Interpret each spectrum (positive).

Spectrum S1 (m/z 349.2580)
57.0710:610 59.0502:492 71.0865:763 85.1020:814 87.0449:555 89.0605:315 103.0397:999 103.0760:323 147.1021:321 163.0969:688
Reads as magnesium adduct ion (MgC18H35N3O2+). RT 125 s.

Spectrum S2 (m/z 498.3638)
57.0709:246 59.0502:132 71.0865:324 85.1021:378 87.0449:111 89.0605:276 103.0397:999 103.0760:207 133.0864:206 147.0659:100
Low-mass fragments fit 103.0760 C5H11O2+, 103.0397 C4H7O3+, 89.0605 C4H9O2+, 87.0449 C4H7O2+, 85.1021 C6H13+, 71.0865 C5H11+, 59.0502 C3H7O+, 57.0709 C4H9+. RT 126 s.

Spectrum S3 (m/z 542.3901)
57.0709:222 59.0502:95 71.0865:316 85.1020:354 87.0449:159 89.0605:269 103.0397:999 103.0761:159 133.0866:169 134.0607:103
Low-mass fragments fit 103.0761 C5H11O2+, 103.0397 C4H7O3+, 89.0605 C4H9O2+, 87.0449 C4H7O2+, 85.1020 C6H13+, 71.0865 C5H11+, 59.0502 C3H7O+, 57.0709 C4H9+. RT 126 s.

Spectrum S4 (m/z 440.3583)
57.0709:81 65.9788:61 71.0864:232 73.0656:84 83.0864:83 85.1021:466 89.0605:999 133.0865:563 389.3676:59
Low-mass fragments fit 89.0605 C4H9O2+, 85.1021 C6H13+, 83.0864 C6H11+, 73.0656 C4H9O+, 71.0864 C5H11+, 57.0709 C4H9+. RT 133 s.

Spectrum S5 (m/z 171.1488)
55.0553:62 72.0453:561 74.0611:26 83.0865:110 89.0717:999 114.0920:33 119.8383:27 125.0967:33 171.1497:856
Low-mass fragments fit 89.0717 C3H9N2O+, 83.0865 C6H11+, 72.0453 C3H6NO+, 55.0553 C4H7+. RT 134 s.

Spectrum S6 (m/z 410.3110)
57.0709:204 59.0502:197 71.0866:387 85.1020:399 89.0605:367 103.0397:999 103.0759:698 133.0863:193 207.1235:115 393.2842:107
Low-mass fragments fit 103.0397 C4H7O3+, 89.0605 C4H9O2+, 85.1020 C6H13+, 71.0866 C5H11+, 59.0502 C3H7O+, 57.0709 C4H9+. RT 135 s.

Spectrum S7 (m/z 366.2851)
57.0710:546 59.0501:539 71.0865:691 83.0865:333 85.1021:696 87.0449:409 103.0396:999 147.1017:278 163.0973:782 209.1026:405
Low-mass fragments fit 103.0396 C4H7O3+, 87.0449 C4H7O2+, 85.1021 C6H13+, 83.0865 C6H11+, 71.0865 C5H11+, 59.0501 C3H7O+, 57.0710 C4H9+. RT 135 s.

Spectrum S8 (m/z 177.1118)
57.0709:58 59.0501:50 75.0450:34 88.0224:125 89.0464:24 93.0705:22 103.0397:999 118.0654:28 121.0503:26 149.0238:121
Low-mass fragments fit 103.0397 C4H7O3+, 57.0709 C4H9+. RT 136 s.

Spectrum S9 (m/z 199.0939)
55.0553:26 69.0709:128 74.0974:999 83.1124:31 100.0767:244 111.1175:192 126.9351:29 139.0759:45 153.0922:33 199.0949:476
Low-mass fragments fit 69.0709 C5H9+. RT 137 s.

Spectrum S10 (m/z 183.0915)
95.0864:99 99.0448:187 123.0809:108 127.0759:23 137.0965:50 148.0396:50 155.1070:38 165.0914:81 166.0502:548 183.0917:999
Unassigned. RT 139 s.

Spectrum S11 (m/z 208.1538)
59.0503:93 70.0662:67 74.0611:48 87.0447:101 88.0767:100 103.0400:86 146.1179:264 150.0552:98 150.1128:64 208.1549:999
Low-mass fragments fit 150.1128 C6H16NO3+, 88.0767 C4H10NO+, 74.0611 C3H8NO+, 59.0503 C3H7O+. RT 141 s.

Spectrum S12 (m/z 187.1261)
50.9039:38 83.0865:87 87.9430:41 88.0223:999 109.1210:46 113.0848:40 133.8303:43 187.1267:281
Low-mass fragments fit 83.0865 C6H11+. RT 142 s.

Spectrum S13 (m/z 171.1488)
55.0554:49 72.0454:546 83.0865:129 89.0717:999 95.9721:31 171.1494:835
Low-mass fragments fit 89.0717 C3H9N2O+, 83.0865 C6H11+, 72.0454 C3H6NO+. RT 144 s.

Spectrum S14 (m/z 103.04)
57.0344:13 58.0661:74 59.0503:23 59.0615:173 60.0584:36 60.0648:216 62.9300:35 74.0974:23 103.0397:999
Low-mass fragments fit 59.0503 C3H7O+, 57.0344 C3H5O+. RT 147 s.

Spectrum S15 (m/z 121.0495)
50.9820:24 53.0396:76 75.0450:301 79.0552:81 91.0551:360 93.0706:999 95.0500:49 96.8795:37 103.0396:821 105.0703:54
Low-mass fragments fit 103.0396 C4H7O3+, 75.0450 C3H7O2+, 53.0396 C4H5+. RT 147 s.

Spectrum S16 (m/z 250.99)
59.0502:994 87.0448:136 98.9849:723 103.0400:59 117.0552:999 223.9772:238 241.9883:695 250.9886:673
Likely inorganic or metal-containing ion. A better scan would help confirm this. RT 160 s.

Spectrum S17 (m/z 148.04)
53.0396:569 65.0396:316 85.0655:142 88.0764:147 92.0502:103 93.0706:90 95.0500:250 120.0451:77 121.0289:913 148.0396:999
Low-mass fragments fit 92.0502 C6H6N+, 85.0655 C5H9O+, 65.0396 C5H5+, 53.0396 C4H5+. RT 163 s.

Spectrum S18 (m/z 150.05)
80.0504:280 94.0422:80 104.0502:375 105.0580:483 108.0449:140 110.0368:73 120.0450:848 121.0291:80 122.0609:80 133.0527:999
Not annotated. RT 163 s.

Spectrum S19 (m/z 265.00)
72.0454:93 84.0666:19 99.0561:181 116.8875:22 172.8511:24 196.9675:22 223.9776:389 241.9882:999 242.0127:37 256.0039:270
No confident match or formula. RT 165 s.

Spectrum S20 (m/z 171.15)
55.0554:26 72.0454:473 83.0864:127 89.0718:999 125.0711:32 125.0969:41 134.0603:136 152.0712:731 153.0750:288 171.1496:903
Low-mass fragments fit 89.0718 C3H9N2O+, 83.0864 C6H11+, 72.0454 C3H6NO+. RT 166 s.

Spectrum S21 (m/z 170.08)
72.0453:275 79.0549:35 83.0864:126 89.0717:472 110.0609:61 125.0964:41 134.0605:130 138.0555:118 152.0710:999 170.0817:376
Low-mass fragments fit 89.0717 C3H9N2O+, 72.0453 C3H6NO+. RT 174 s.

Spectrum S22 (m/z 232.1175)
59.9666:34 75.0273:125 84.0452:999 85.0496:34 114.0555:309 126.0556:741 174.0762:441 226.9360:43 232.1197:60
Low-mass fragments fit 114.0555 C5H8NO2+, 84.0452 C4H6NO+. RT 174 s.

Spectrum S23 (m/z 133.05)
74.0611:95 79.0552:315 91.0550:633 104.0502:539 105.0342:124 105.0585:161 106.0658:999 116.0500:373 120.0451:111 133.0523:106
Low-mass fragments fit 79.0552 C6H7+. RT 175 s.

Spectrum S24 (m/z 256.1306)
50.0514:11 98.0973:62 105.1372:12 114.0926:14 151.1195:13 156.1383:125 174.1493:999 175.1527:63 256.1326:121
Low-mass fragments fit 98.0973 C6H12N+. RT 176 s.

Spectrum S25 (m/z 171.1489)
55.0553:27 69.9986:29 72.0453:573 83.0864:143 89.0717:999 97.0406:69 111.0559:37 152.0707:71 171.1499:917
Low-mass fragments fit 89.0717 C3H9N2O+, 83.0864 C6H11+, 72.0453 C3H6NO+. RT 177 s.

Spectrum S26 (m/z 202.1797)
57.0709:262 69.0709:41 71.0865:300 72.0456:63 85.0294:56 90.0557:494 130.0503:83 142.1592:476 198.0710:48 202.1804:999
Low-mass fragments fit 142.1592 C9H20N+, 90.0557 C3H8NO2+, 72.0456 C3H6NO+, 71.0865 C5H11+, 69.0709 C5H9+, 57.0709 C4H9+. RT 178 s.

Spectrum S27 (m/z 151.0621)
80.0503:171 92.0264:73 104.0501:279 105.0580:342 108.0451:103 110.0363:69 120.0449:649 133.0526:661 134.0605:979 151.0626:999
Low-mass fragments fit 104.0501 C7H6N+, 80.0503 C5H6N+. RT 178 s.

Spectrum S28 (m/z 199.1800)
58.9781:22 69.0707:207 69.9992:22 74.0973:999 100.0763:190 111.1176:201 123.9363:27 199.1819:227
Low-mass fragments fit 111.1176 C8H15+, 100.0763 C5H10NO+, 74.0973 C4H12N+, 69.0707 C5H9+. RT 179 s.

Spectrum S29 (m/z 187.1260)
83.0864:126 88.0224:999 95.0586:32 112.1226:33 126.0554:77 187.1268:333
Low-mass fragments fit 83.0864 C6H11+. RT 179 s.

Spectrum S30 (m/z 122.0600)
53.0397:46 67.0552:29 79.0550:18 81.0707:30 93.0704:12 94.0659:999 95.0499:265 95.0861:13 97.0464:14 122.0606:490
Low-mass fragments fit 95.0499 C6H7O+, 94.0659 C6H8N+. RT 181 s.

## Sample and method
Sample origin: Flavobacterium_sp
Mass spectrometer: Q Exactive
Preparation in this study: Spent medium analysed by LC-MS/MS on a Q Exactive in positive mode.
Material: spent medium
Treatment: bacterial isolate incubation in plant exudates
Strain: URHB0058
Method: Q Exactive, positive mode, LC-MS/MS
Study: Avena isolates exudates uptake
